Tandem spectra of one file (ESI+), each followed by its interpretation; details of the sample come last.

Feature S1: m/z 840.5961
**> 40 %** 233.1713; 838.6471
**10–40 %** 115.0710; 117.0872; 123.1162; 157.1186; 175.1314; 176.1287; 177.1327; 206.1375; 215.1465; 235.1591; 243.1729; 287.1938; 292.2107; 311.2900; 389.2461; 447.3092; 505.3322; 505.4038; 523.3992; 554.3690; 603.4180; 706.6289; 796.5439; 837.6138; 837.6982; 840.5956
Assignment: Low-mass fragments fit 123.1162 C9H15+. tR 759 s.

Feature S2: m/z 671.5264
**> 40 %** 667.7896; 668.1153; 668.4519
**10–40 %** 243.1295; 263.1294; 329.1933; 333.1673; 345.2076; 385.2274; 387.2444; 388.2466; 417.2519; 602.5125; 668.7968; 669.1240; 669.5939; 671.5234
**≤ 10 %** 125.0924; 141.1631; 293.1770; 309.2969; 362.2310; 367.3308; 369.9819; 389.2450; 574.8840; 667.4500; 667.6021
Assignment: Low-mass fragments fit 141.1631 C10H21+. tR 731 s.

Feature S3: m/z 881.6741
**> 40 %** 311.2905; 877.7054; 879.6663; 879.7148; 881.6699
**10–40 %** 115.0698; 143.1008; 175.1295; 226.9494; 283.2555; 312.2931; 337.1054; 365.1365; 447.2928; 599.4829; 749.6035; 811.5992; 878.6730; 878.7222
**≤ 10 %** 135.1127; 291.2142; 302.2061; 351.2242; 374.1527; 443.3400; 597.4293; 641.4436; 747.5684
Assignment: Low-mass fragments fit 135.1127 C5H15N2O2+. tR 739 s.

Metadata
Source: Homo sapiens
MS platform: maXis
Study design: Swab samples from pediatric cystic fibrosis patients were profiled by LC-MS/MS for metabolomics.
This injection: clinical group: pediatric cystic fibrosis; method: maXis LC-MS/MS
Dataset: Pediatric CF samples
